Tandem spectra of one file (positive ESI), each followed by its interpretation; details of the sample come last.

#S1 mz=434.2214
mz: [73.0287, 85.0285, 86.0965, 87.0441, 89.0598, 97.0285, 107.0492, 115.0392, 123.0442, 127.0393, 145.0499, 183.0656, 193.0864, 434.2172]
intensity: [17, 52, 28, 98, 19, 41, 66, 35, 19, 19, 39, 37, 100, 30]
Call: Small ions: 145.0499 C6H9O4+, 127.0393 C6H7O3+, 123.0442 C7H7O2+, 115.0392 C5H7O3+, 107.0492 C7H7O+, 97.0285 C5H5O2+, 89.0598 C4H9O2+, 87.0441 C4H7O2+, 86.0965 C5H12N+, 85.0285 C4H5O2+, 73.0287 C3H5O2+. Possible markers: 89.0598 (polyethylene glycol unit), 86.0965 (leucine or isoleucine immonium). Tentative formulas, best first: C20H36NO7S+ (score 0.14, explains 100%). tR 2.6 min.

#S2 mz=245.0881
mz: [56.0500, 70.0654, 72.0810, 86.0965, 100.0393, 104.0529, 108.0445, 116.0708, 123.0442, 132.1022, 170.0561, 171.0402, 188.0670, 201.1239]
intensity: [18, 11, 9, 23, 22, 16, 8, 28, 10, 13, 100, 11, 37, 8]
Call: Losses from the precursor: C2H5NO2 to 170.0561. Tentative formulas, best first: C8H13N4O5+ (score 0.60, explains 77%). The first would be C8H12N4O5 as [M+H]+. Assuming C8H13N4O5+: peaks explained: 188.0670 C6H10N3O4+, 171.0402 C6H7N2O4+, 170.0561 C6H8N3O3+, 116.0708 C5H10NO2+, 108.0445 C6H6NO+, 100.0393 C4H6NO2+, 86.0965 C5H12N+, 72.0810 C4H10N+, 70.0654 C4H8N+, 56.0500 C3H6N+. tR 0.7 min.

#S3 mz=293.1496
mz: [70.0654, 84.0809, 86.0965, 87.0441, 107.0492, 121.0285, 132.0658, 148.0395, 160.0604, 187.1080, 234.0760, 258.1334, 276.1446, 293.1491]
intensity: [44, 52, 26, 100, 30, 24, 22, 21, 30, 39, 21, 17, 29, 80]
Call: Likely formula C15H20N2O4 ([M+H]+, ion C15H21N2O4+). tR 0.5 min.
Annotated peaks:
- 293.1491 C15H21N2O4+ (precursor)
- 234.0760 C12H12NO4+ loss of C3H9N
- 187.1080 C8H15N2O3+ loss of C7H6O
- 160.0604 C6H10NO4+ loss of C9H11N
- 148.0395 C8H6NO2+ loss of C7H15NO2
- 132.0658 C5H10NO3+ loss of C10H11NO
- 121.0285 C7H5O2+ loss of C8H16N2O2
- 107.0492 C7H7O+ loss of C8H14N2O3
- 87.0441 C4H7O2+
- 86.0965 C5H12N+
- 84.0809 C5H10N+
- 70.0654 C4H8N+

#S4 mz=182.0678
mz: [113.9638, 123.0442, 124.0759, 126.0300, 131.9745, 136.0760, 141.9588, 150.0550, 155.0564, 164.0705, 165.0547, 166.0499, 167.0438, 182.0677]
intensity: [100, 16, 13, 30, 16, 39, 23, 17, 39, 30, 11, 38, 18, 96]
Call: Ion formula probably C6H8N5O2+. This spectrum alone may not be enough to confirm it. tR 0.4 min.

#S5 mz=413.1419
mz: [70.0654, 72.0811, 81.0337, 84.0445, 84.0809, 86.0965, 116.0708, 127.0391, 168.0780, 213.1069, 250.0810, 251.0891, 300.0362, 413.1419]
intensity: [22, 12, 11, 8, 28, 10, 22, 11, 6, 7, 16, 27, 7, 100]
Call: Losses from the precursor: C6H10O5 to 251.0891. Small ions: 127.0391 C6H7O3+, 116.0708 C5H10NO2+, 86.0965 C5H12N+, 84.0809 C5H10N+, 84.0445 C4H6NO+, 81.0337 C5H5O+, 72.0811 C4H10N+, 70.0654 C4H8N+. Possible markers: 86.0965 (leucine or isoleucine immonium), 84.0809 (lysine or pipecolate immonium), 84.0445 (glutamate or glutamine fragment). tR 0.9 min.

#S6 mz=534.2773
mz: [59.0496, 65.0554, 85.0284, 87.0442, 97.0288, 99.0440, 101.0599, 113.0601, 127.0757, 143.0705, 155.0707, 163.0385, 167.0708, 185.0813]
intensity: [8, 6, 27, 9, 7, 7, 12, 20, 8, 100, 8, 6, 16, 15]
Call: Ion formula probably C21H44NO14+. tR 1.5 min.
Annotated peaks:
- 185.0813 C9H13O4+
- 167.0708 C9H11O3+
- 163.0385 C9H7O3+
- 155.0707 C8H11O3+
- 143.0705 C7H11O3+
- 127.0757 C7H11O2+
- 113.0601 C6H9O2+
- 101.0599 C5H9O2+
- 99.0440 C5H7O2+
- 97.0288 C5H5O2+
- 87.0442 C4H7O2+
- 85.0284 C4H5O2+
- 59.0496 C3H7O+

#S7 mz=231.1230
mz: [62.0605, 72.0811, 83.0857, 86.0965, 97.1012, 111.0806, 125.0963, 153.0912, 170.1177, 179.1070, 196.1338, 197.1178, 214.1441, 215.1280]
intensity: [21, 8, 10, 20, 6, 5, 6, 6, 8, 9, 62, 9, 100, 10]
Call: Small ions: 170.1177 C9H16NO2+, 153.0912 C9H13O2+, 125.0963 C8H13O+, 111.0806 C7H11O+, 97.1012 C7H13+, 86.0965 C5H12N+, 83.0857 C6H11+, 72.0811 C4H10N+, 62.0605 C2H8NO+. Possible markers: 86.0965 (leucine or isoleucine immonium). tR 2.5 min.

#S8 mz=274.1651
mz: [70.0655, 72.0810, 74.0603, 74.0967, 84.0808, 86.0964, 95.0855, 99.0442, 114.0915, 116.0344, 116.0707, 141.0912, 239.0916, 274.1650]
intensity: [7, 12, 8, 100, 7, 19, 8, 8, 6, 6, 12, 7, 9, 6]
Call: Ion formula probably C13H24NO5+. tR 1.8 min.
Annotated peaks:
- 274.1650 C13H24NO5+ (precursor)
- 141.0912 C8H13O2+ loss of C5H11NO3
- 116.0707 C5H10NO2+ loss of C8H14O3
- 116.0344 C4H6NO3+ loss of C9H18O2
- 114.0915 C6H12NO+ loss of C7H12O4
- 99.0442 C5H7O2+ loss of C8H17NO3
- 95.0855 C7H11+ loss of C6H13NO5
- 86.0964 C5H12N+ loss of C8H12O5
- 84.0808 C5H10N+ loss of C8H14O5
- 74.0967 C4H12N+
- 74.0603 C3H8NO+
- 72.0810 C4H10N+
- 70.0655 C4H8N+

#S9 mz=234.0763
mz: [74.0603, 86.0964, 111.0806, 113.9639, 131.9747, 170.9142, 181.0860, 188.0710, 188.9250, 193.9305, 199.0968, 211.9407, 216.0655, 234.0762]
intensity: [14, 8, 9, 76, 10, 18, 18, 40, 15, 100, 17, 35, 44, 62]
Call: Losses from the precursor: H2O to 216.0655, CH2O2 to 188.0710. tR 1.4 min.

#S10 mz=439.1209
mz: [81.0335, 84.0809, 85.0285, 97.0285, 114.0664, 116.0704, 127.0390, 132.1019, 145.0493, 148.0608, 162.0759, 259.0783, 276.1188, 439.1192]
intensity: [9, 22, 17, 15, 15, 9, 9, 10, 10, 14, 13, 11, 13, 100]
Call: Tentative formulas, best first: C16H19N6O9+ (score 0.52, explains 92%). The first would be C16H18N6O9 as [M+H]+. Assuming C16H19N6O9+: main product ions: 162.0759 C6H12NO4+, 148.0608 C5H10NO4+, 145.0493 C6H9O4+, 132.1019 C6H14NO2+, 127.0390 C6H7O3+, 116.0704 C5H10NO2+, 114.0664 C4H8N3O+, 97.0285 C5H5O2+, 85.0285 C4H5O2+, 84.0809 C5H10N+, 81.0335 C5H5O+. tR 0.3 min.

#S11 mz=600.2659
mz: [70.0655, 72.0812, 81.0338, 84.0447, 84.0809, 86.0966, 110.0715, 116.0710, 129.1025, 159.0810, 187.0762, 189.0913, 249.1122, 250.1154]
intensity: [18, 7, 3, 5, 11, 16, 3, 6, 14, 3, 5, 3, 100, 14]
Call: [M+NH4]+ of C28H38O13; a weak lead is Lyoniresinol 9'-glucoside, COc1cc(C2c3c(cc(OC)c(O)c3OC)CC(CO)C2COC2OC(CO)C(O)C(O)C2O)cc(OC)c1O or something close to it. Likely class: Lignan glycosides. tR 2.5 min.
Ranked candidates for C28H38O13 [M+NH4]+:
- 66% Lyoniresinol 9'-glucoside, COc1cc(C2c3c(cc(OC)c(O)c3OC)CC(CO)C2COC2OC(CO)C(O)C(O)C2O)cc(OC)c1O
- 3% Lyoniresinol 9-glucoside, COc1cc(C2c3c(cc(OC)c(O)c3OC)CC(COC3OC(CO)C(O)C(O)C3O)C2CO)cc(OC)c1O
- 3% COc1cc(C2c3c(cc(OC)c(OC)c3O)CC(CO)C2COC2OC(CO)C(O)C(O)C2O)cc(OC)c1O
- 28% something else
Annotated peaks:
- 249.1122 C14H17O4+
- 187.0762 C12H11O2+

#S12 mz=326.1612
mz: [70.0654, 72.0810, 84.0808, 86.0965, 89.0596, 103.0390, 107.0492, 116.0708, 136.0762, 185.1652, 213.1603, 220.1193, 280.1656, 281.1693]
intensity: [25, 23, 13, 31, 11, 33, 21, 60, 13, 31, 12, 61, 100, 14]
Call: Small ions: 136.0762 C8H10NO+, 116.0708 C5H10NO2+, 107.0492 C7H7O+, 103.0390 C4H7O3+, 89.0596 C4H9O2+, 86.0965 C5H12N+, 84.0808 C5H10N+, 72.0810 C4H10N+, 70.0654 C4H8N+. Possible markers: 86.0965 (leucine or isoleucine immonium), 70.0654 (proline immonium). tR 2.1 min.

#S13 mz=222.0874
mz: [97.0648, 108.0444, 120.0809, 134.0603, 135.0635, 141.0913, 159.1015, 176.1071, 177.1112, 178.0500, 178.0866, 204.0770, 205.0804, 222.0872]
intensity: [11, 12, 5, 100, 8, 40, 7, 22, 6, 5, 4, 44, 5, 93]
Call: Ion formula probably C10H12N3O3+. tR 0.7 min.
Annotated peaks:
- 222.0872 C10H12N3O3+ (precursor)
- 204.0770 C10H10N3O2+ loss of H2O
- 178.0500 C9H8NO3+ loss of CH4N2
- 134.0603 C8H8NO+ loss of C2H4N2O2
- 120.0809 C8H10N+ loss of C2H2N2O3
- 108.0444 C6H6NO+ loss of C4H6N2O2
- 97.0648 C6H9O+ loss of C4H3N3O2

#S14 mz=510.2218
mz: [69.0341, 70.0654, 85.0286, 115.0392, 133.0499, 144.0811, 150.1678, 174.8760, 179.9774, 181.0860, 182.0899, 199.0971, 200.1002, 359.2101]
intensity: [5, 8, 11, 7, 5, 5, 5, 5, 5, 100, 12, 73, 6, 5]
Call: Small ions: 144.0811 C10H10N+, 115.0392 C5H7O3+, 85.0286 C4H5O2+, 70.0654 C4H8N+. tR 1.5 min.

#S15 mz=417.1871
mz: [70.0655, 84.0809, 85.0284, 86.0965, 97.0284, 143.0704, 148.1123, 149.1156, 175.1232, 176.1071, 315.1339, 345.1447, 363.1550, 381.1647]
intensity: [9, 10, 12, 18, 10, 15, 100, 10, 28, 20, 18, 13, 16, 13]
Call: Losses from the precursor: 3 H2O to 363.1550. Tentative formulas, best first: C18H29N2O9+ (score 0.71, explains 87%). The first would be C18H28N2O9 as [M+H]+. Assuming C18H29N2O9+: fragment formulas: 363.1550 C18H23N2O6+, 345.1447 C18H21N2O5+, 315.1339 C17H19N2O4+, 176.1071 C11H14NO+, 175.1232 C11H15N2+, 148.1123 C10H14N+, 143.0704 C7H11O3+, 97.0284 C5H5O2+, 86.0965 C5H12N+, 85.0284 C4H5O2+, 84.0809 C5H10N+, 70.0655 C4H8N+. tR 0.8 min.

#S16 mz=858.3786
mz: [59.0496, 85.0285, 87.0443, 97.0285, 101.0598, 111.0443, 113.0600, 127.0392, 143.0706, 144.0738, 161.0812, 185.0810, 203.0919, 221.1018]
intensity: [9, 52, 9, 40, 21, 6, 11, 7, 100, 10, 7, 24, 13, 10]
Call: Ion formula probably C33H64NO24+. tR 1.1 min.
Annotated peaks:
- 221.1018 C9H17O6+
- 203.0919 C9H15O5+
- 185.0810 C9H13O4+
- 161.0812 C7H13O4+
- 143.0706 C7H11O3+
- 127.0392 C6H7O3+
- 113.0600 C6H9O2+
- 111.0443 C6H7O2+
- 101.0598 C5H9O2+
- 97.0285 C5H5O2+
- 87.0443 C4H7O2+
- 85.0285 C4H5O2+
- 59.0496 C3H7O+

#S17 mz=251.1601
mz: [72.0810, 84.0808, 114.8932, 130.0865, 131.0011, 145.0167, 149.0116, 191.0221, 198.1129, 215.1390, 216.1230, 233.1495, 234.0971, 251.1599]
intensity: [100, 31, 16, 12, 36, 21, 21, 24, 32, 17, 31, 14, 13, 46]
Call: Likely formula C10H22N2O5 ([M+H]+, ion C10H23N2O5+). tR 0.2 min.
Ranked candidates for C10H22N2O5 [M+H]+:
- 8% NCCCCNCC(=O)C(O)C(O)C(O)CO (in silico)
- 5% NCCCCNCC1(O)OCC(O)C(O)C1O (in silico)
- 4% NCCCCNCC1(O)OC(CO)C(O)C1O (in silico)
- 83% something else
Annotated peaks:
- 251.1599 C10H23N2O5+ (precursor)
- 233.1495 C10H21N2O4+ loss of H2O
- 216.1230 C10H18NO4+ loss of H2O + NH3
- 215.1390 C10H19N2O3+ loss of 2 H2O
- 198.1129 C10H16NO3+ loss of 2 H2O + NH3
- 130.0865 C6H12NO2+ loss of C4H11NO3
- 84.0808 C5H10N+ loss of C5H13NO5
- 72.0810 C4H10N+ loss of C6H13NO5

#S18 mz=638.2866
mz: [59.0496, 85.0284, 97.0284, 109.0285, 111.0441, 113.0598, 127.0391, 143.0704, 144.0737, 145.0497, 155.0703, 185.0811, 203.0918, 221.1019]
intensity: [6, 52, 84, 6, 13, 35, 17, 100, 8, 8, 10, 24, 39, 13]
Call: Likely formula C24H44O18 ([M+NH4]+, ion C24H48NO18+). Likely class: Organooxygen compounds. tR 0.4 min.
Annotated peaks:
- 221.1019 C9H17O6+
- 203.0918 C9H15O5+
- 185.0811 C9H13O4+
- 155.0703 C8H11O3+
- 145.0497 C6H9O4+
- 143.0704 C7H11O3+
- 127.0391 C6H7O3+
- 113.0598 C6H9O2+
- 111.0441 C6H7O2+
- 109.0285 C6H5O2+
- 97.0284 C5H5O2+
- 85.0284 C4H5O2+
- 59.0496 C3H7O+

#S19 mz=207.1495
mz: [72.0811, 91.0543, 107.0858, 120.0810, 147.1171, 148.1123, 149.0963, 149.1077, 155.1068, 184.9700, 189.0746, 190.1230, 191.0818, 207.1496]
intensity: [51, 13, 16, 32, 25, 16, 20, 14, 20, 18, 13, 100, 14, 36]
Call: Likely formula C12H18N2O ([M+H]+, ion C12H19N2O+). This scan alone may not settle the call. tR 1.2 min.
Ranked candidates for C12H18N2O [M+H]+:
- 20% N-(4-aminobutyl)-2-phenylacetamide, NCCCCNC(=O)Cc1ccccc1 (in silico)
- 80% something else
Annotated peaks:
- 207.1496 C12H19N2O+ (precursor)
- 190.1230 C12H16NO+ loss of NH3
- 149.1077 C9H13N2+ loss of C3H6O
- 149.0963 C10H13O+ loss of C2H6N2
- 148.1123 C10H14N+ loss of C2H5NO
- 147.1171 C11H15+ loss of CH4N2O
- 120.0810 C8H10N+ loss of C4H9NO
- 107.0858 C8H11+ loss of C4H8N2O
- 91.0543 C7H7+ loss of C5H12N2O
- 72.0811 C4H10N+ loss of C8H9NO

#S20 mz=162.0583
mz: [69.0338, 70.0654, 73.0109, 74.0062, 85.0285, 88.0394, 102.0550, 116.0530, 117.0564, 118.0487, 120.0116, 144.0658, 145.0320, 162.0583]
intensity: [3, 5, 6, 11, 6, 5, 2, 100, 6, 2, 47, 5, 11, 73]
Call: Tentatively S-allyl-L-cysteine, C=CCSCC(N)C(=O)O (C6H11NO2S, [M+H]+). tR 0.4 min.
Ranked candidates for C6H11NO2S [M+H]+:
- 58% S-allyl-L-cysteine, C=CCSCC(N)C(=O)O
- 5% 6-methylthiomorpholine-3-carboxylic acid, CC1CNC(C(=O)O)CS1
- 3% 5-methylthiomorpholine-3-carboxylic acid, CC1CSCC(C(=O)O)N1
- 34% something else
Annotated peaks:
- 162.0583 C6H12NO2S+ (precursor)
- 145.0320 C6H9O2S+ loss of NH3
- 120.0116 C3H6NO2S+ loss of C3H6
- 116.0530 C5H10NS+ loss of CH2O2
- 88.0394 C3H6NO2+ loss of C3H6S
- 85.0285 C4H5O2+ loss of C2H7NS
- 74.0062 C2H4NS+ loss of C4H8O2
- 73.0109 C3H5S+ loss of C3H7NO2
- 70.0654 C4H8N+ loss of C2H4O2S

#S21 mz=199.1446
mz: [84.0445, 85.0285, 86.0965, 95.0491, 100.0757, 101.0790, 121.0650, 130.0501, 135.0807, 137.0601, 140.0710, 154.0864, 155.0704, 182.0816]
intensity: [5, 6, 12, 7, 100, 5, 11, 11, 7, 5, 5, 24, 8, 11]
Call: Ion formula probably C10H19N2O2+. tR 0.6 min.
Annotated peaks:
- 154.0864 C8H12NO2+ loss of C2H7N
- 140.0710 C7H10NO2+ loss of C3H9N
- 135.0807 C9H11O+ loss of CH8N2O
- 121.0650 C8H9O+ loss of C2H10N2O
- 100.0757 C5H10NO+ loss of C5H9NO
- 95.0491 C6H7O+ loss of C4H12N2O
- 86.0965 C5H12N+ loss of C5H7NO2
- 85.0285 C4H5O2+ loss of C6H14N2
- 84.0445 C4H6NO+ loss of C6H13NO

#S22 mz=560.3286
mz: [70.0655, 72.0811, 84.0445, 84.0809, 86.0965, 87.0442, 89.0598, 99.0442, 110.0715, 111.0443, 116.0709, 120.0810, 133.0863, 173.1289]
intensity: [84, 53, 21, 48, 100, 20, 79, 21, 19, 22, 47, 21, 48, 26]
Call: Ion formula probably C24H50NO13+. This scan alone may not settle the call. tR 2.6 min.
Annotated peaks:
- 133.0863 C6H13O3+
- 111.0443 C6H7O2+
- 99.0442 C5H7O2+
- 89.0598 C4H9O2+
- 87.0442 C4H7O2+

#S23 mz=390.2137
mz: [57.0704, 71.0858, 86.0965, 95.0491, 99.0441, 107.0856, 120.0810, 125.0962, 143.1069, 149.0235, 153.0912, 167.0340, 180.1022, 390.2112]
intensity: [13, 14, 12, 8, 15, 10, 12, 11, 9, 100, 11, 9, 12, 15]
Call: Small ions: 153.0912 C9H13O2+, 143.1069 C8H15O2+, 125.0962 C8H13O+, 120.0810 C8H10N+, 107.0856 C8H11+, 99.0441 C5H7O2+, 95.0491 C6H7O+, 86.0965 C5H12N+, 71.0858 C5H11+, 57.0704 C4H9+. tR 3.0 min.

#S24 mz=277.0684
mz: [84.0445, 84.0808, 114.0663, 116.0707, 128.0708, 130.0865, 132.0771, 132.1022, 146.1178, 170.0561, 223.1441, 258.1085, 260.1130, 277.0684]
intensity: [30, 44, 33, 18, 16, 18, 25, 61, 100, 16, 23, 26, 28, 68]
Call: Small ions: 170.0561 C6H8N3O3+, 132.1022 C6H14NO2+, 130.0865 C6H12NO2+, 128.0708 C6H10NO2+, 116.0707 C5H10NO2+, 114.0663 C4H8N3O+, 84.0808 C5H10N+, 84.0445 C4H6NO+. Possible markers: 84.0808 (lysine or pipecolate immonium), 84.0445 (glutamate or glutamine fragment). tR 0.3 min.

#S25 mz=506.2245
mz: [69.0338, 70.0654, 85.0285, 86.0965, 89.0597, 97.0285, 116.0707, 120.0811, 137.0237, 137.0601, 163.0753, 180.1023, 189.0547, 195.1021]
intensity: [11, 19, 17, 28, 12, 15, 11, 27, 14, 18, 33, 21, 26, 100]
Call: Small ions: 137.0601 C8H9O2+, 120.0811 C8H10N+, 116.0707 C5H10NO2+, 97.0285 C5H5O2+, 89.0597 C4H9O2+, 86.0965 C5H12N+, 85.0285 C4H5O2+, 70.0654 C4H8N+, 69.0338 C4H5O+. Possible markers: 120.0811 (phenylalanine immonium), 86.0965 (leucine or isoleucine immonium), 70.0654 (proline immonium). Tentative formulas, best first: C22H36NO12+ (score 0.26, explains 93%). tR 3.0 min.

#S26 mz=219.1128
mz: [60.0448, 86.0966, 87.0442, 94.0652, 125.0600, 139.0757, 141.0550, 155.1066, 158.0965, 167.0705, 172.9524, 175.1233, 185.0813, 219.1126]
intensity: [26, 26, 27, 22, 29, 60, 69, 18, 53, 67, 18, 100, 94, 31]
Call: Likely formula C12H14N2O2 ([M+H]+, ion C12H15N2O2+). tR 0.9 min.

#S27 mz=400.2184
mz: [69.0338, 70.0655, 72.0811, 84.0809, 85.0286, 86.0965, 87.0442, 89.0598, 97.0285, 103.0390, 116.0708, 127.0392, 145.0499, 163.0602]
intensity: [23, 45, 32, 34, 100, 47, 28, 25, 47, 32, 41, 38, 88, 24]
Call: Ion formula probably C16H34NO10+. This scan alone may not settle the call. tR 2.3 min.
Annotated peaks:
- 163.0602 C6H11O5+
- 145.0499 C6H9O4+
- 127.0392 C6H7O3+
- 103.0390 C4H7O3+
- 97.0285 C5H5O2+
- 89.0598 C4H9O2+
- 87.0442 C4H7O2+
- 85.0286 C4H5O2+
- 69.0338 C4H5O+

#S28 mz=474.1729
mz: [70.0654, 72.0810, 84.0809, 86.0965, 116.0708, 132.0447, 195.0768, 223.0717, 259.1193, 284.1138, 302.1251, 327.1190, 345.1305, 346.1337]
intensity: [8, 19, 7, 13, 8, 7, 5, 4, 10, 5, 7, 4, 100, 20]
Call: Tentatively Folinic acid, Nc1nc(=O)c2c([nH]1)NCC(CNc1ccc(C(=O)NC(CCC(=O)O)C(=O)O)cc1)N2C=O (C20H23N7O7, [M+H]+). tR 1.2 min.
Ranked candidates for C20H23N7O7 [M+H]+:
- 57% Folinic acid, Nc1nc(=O)c2c([nH]1)NCC(CNc1ccc(C(=O)NC(CCC(=O)O)C(=O)O)cc1)N2C=O
- 9% CN1C(=O)c2nc(N)nc(=O)n2CC1CNc1ccc(C(=O)NC(CCC(=O)O)C(=O)O)cc1
- 8% Nc1nc(O)c2c(n1)NC(CNc1ccc(C(=O)NC(CCC(=O)O)C(=O)O)cc1)CN2C=O
- 7% 10-Formyltetrahydrofolate, Nc1nc2c(c(=O)[nH]1)NC(CN(C=O)c1ccc(C(=O)NC(CCC(=O)O)C(=O)O)cc1)CN2
- 19% something else
Annotated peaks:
- 345.1305 C15H17N6O4+ loss of C5H7NO3
- 302.1251 C14H16N5O3+ loss of C6H8N2O4
- 259.1193 C13H15N4O2+
- 223.0717 C10H11N2O4+
- 195.0768 C9H11N2O3+
- 132.0447 C8H6NO+
- 116.0708 C5H10NO2+
- 86.0965 C5H12N+
- 84.0809 C5H10N+
- 72.0810 C4H10N+
- 70.0654 C4H8N+

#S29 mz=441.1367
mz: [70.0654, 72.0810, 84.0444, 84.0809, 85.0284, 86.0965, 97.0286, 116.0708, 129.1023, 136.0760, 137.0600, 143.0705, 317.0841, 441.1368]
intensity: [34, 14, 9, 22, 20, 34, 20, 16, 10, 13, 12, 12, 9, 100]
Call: Tentative formulas, best first: C16H21N6O9+ (score 0.53, explains 100%). The first would be C16H20N6O9 as [M+H]+. Assuming C16H21N6O9+: fragments: 317.0841 C9H13N6O7+, 143.0705 C7H11O3+, 137.0600 C8H9O2+, 136.0760 C8H10NO+, 129.1023 C6H13N2O+, 116.0708 C5H10NO2+, 97.0286 C5H5O2+, 86.0965 C5H12N+, 85.0284 C4H5O2+, 84.0809 C5H10N+, 84.0444 C4H6NO+, 72.0810 C4H10N+, 70.0654 C4H8N+. tR 2.2 min.

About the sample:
Sample origin: Homo sapiens
Acquired on: Q Exactive
Study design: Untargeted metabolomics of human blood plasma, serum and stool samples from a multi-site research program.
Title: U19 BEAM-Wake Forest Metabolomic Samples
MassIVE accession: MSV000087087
